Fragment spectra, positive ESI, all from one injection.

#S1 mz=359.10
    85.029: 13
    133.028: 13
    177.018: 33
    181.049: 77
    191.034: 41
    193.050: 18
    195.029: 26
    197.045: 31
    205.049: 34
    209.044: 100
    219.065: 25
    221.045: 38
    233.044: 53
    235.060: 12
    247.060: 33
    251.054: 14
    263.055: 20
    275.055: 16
Probably not a sample metabolite as such: calcium adduct ion, CaC12H21N3O7+. Estimated probability 0.67. RT = 1.3 min

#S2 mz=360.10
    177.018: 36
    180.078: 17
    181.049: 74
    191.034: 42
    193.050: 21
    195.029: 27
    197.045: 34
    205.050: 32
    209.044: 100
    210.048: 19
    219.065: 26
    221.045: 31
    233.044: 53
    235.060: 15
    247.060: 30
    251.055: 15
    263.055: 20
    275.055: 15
Unassigned. RT = 1.3 min

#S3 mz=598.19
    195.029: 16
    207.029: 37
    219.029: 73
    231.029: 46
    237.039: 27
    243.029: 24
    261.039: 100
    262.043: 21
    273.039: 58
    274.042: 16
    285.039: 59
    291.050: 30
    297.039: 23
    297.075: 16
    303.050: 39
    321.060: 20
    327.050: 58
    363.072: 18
No annotation. RT = 1.4 min

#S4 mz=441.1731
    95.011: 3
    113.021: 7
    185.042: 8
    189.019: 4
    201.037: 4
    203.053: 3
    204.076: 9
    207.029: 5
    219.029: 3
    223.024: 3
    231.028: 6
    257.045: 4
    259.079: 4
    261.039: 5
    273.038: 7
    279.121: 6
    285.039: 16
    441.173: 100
No annotation. RT = 1.4 min

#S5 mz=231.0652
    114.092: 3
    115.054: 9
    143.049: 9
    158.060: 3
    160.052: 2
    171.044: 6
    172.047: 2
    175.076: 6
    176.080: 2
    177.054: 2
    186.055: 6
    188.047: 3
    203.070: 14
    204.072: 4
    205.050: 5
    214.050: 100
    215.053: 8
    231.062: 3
Fragments with one fitting formula: 115.054 C9H7+. RT = 1.4 min

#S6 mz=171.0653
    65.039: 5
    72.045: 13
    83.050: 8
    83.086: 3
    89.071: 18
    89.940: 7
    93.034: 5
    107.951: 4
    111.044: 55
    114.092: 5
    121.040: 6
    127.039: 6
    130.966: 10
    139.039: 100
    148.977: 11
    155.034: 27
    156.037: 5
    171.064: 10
Fragments with one fitting formula: 139.039 C7H7O3+, 127.039 C6H7O3+, 111.044 C6H7O2+, 93.034 C6H5O+, 89.071 C3H9N2O+, 83.050 C5H7O+. RT = 1.5 min

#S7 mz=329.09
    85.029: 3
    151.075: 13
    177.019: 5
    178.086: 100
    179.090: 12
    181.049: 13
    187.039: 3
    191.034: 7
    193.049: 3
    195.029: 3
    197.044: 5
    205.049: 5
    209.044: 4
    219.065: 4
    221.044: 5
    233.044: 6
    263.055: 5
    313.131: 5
No annotation. RT = 1.6 min

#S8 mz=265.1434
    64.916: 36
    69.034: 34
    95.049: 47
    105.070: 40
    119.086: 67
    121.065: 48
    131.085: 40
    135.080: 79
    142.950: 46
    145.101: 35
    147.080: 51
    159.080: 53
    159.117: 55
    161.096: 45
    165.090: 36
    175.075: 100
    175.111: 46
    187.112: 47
Fragments with one fitting formula: 159.117 C12H15+, 145.101 C11H13+, 135.080 C9H11O+, 131.085 C10H11+, 121.065 C8H9O+, 119.086 C9H11+, 105.070 C8H9+, 95.049 C6H7O+, 69.034 C4H5O+. RT = 1.7 min

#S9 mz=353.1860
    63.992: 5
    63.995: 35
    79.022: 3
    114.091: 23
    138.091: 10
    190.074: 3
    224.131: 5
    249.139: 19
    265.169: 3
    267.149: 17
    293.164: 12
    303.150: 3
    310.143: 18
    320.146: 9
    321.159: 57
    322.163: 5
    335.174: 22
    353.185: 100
Fragments with one fitting formula: 138.091 C8H12NO+, 114.091 C6H12NO+. RT = 1.7 min

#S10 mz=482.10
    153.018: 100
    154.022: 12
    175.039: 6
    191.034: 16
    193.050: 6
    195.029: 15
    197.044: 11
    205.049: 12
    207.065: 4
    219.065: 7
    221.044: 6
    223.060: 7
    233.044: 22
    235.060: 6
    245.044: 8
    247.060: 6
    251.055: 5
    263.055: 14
Ion formula probably C21H21O13+. What was isolated is the M+1 isotope of that ion. Estimated probability 0.78. RT = 1.7 min

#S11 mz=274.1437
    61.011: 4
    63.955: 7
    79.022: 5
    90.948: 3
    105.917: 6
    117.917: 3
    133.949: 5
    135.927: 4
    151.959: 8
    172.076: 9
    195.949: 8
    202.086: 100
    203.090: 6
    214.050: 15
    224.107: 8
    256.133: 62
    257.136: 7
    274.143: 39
No confident match or formula. RT = 1.7 min

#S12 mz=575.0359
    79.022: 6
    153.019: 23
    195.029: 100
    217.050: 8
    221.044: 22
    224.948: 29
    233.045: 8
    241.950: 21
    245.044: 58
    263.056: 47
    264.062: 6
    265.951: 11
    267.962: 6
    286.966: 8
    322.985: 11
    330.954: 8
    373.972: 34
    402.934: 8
Likely inorganic or metal-containing ion. This scan alone may not settle the call. Estimated probability 0.78. RT = 1.7 min

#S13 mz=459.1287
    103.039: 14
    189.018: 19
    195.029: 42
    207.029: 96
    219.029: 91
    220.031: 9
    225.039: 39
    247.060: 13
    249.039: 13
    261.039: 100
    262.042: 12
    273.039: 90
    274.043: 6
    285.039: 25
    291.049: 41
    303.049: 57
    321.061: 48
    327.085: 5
Fragments with one fitting formula: 103.039 C4H7O3+. RT = 1.8 min

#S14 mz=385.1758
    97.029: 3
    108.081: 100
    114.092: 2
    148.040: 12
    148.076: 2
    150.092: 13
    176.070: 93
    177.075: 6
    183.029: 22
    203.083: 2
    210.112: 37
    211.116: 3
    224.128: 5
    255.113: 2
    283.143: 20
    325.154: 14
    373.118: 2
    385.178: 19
Fragments with one fitting formula: 150.092 C9H12NO+, 108.081 C7H10N+. RT = 1.8 min

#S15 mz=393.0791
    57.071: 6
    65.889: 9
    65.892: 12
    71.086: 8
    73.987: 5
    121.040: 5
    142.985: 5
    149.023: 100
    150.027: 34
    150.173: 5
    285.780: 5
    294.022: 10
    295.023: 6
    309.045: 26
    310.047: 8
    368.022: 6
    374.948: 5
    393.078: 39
Fragments with one fitting formula: 71.086 C5H11+, 57.071 C4H9+. RT = 1.8 min

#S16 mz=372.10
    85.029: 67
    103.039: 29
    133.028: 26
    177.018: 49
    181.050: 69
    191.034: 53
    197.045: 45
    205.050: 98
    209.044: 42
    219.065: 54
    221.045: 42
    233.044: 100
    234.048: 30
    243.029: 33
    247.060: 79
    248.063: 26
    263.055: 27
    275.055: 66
[M+H]+ of C16H18O10; a weak lead is COc1c(O)cc2c(c1O)C1OC(COC(C)=O)C(O)C(O)C1OC2=O or something close to it. What was isolated is the M+1 isotope of that ion. Estimated probability 0.50. RT = 1.8 min

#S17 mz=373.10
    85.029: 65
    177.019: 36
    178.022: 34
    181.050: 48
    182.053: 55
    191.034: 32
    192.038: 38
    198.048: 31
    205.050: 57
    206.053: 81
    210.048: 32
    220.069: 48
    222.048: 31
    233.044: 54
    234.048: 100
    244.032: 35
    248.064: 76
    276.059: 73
Probably not a sample metabolite as such: calcium adduct ion, CaC15H25O6S+. Estimated probability 0.66. RT = 1.8 min

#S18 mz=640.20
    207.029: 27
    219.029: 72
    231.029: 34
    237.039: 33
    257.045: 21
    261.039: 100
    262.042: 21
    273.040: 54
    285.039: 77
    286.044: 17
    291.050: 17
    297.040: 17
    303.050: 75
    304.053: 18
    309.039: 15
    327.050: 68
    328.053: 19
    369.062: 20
No annotation. RT = 1.8 min

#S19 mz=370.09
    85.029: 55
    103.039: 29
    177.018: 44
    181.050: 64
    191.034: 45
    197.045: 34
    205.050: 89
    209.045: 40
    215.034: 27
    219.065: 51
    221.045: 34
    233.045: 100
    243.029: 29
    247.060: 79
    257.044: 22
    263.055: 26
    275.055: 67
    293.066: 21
Fragments with one fitting formula: 103.039 C4H7O3+, 85.029 C4H5O2+. RT = 1.8 min

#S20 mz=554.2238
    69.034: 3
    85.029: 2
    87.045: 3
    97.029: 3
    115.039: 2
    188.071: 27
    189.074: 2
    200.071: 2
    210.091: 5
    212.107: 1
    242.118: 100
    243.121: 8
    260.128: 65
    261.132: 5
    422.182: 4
Unknown. RT = 1.8 min

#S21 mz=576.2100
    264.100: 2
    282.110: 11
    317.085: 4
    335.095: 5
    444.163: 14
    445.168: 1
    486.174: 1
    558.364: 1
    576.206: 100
Unassigned. RT = 1.8 min

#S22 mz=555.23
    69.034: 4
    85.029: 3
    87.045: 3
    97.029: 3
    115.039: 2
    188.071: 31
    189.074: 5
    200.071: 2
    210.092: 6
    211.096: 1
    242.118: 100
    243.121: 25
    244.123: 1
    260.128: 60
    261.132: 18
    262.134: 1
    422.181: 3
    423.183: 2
Not annotated. RT = 1.8 min

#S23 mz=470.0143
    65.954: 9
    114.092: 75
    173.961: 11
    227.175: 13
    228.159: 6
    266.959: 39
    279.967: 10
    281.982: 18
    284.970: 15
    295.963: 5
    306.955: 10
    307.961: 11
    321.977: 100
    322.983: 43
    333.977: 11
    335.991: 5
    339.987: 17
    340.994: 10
Likely inorganic or metal-containing ion. Estimated probability 0.80. RT = 1.8 min

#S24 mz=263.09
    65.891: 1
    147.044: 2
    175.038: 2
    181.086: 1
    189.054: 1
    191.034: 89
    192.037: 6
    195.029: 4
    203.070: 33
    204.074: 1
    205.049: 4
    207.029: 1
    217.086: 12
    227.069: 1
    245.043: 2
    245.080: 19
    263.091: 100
No annotation. RT = 1.9 min

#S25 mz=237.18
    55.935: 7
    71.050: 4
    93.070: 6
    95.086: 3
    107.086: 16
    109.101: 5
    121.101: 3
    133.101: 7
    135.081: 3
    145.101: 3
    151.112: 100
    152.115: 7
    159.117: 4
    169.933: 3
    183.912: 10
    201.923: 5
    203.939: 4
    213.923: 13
Unknown. RT = 1.9 min

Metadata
Organism: Euphorbiaceae
Instrument: Q-Exactive Plus
Preparation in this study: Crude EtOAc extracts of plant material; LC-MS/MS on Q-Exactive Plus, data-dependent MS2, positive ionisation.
Setting: New Caledonia
Material: plant crude extract
Extract: ethyl acetate
Method: Q-Exactive Plus, ddMS2, positive mode
Dataset: New Caledonian Euphorbiaceae part2
